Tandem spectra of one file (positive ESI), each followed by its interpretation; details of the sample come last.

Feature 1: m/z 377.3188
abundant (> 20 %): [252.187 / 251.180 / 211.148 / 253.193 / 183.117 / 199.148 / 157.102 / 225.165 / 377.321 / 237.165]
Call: Tentative composition C28H41+. RT 8.9 min.
Possible structures (probability): CC(C)C(C)C=CC(C)C1CC=C2C3=C(CCC21C)C1(C)CCC(O)CC1=CC3 as [M+H-H2O]+, p=0.08; CC(C)C(C)C=CC(C)C1CCC2C3=CC=C4C=CCCC4(C)C3=CCC21C as [M+H]+, p=0.07; other, p=0.85
Peak assignments: 157.102 = C12H13+; 183.117 = C14H15+; 199.148 = C15H19+; 211.148 = C16H19+; 225.165 = C17H21+; 237.165 = C18H21+; 251.180 = C19H23+; 252.187 = C19H24+•; 377.321 = C28H41+ (precursor)

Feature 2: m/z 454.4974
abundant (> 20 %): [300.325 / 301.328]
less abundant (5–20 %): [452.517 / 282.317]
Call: Tentative composition C30H64NO+. RT 9.0 min.
Peak assignments: 282.317 = C19H40N+; 300.325 = C19H42NO+

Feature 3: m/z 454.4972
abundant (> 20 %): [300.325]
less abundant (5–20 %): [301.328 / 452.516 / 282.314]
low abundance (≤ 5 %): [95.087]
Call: Tentative composition C30H64NO+. RT 9.0 min.
Peak assignments: 300.325 = C19H42NO+

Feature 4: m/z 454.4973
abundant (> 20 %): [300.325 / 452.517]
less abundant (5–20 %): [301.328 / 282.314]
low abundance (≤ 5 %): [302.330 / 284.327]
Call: Tentative composition C30H64NO+. RT 8.8 min.
Peak assignments: 300.325 = C19H42NO+

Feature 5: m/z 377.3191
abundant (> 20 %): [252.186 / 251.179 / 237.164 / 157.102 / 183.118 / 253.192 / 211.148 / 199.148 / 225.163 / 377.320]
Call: Tentative composition C28H41+. RT 9.0 min.
Possible structures (probability): CC(C)C(C)C=CC(C)C1CC=C2C3=C(CCC21C)C1(C)CCC(O)CC1=CC3 as [M+H-H2O]+, p=0.08; CC(C)C(C)C=CC(C)C1CCC2C3=CC=C4C=CCCC4(C)C3=CCC21C as [M+H]+, p=0.07; other, p=0.85
Peak assignments: 157.102 = C12H13+; 183.118 = C14H15+; 199.148 = C15H19+; 211.148 = C16H19+; 237.164 = C18H21+; 251.179 = C19H23+; 377.320 = C28H41+ (precursor)

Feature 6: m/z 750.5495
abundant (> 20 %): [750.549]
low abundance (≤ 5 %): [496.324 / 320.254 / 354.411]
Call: C41H77NNaO9+; most likely C41H77NO9 as [M+Na]+. No structure assigned. A better scan would help confirm this. RT 8.8 min.
Peak assignments: 354.411 = C24H52N+; 496.324 = C25H47NNaO7+; 750.549 = C41H77NNaO9+ (precursor)

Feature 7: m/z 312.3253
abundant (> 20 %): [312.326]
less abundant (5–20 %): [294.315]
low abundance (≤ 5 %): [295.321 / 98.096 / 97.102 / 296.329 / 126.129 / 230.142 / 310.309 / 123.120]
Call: C20H42NO+; most likely C20H41NO as [M+H]+. No structure assigned. RT 8.9 min.
Peak assignments: 98.096 = C6H12N+; 126.129 = C8H16N+; 294.315 = C20H40N+ (loss of H2O); 312.326 = C20H42NO+ (precursor)

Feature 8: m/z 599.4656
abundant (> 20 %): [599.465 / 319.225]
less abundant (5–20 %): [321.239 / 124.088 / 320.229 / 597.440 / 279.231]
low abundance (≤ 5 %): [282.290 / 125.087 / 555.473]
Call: Tentative composition C36H64NaO5+. A better scan would help confirm this. RT 8.9 min.
Peak assignments: 319.225 = C18H32NaO3+; 321.239 = C18H34NaO3+; 555.473 = C35H64NaO3+ (loss of CO2); 599.465 = C36H64NaO5+ (precursor)

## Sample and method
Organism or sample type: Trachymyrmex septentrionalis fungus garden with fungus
Acquired on: maXis
Material: fungus garden
Method: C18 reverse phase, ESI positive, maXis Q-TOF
Extract: dichloromethane-methanol 2:1
Strain: JKS1884
Study: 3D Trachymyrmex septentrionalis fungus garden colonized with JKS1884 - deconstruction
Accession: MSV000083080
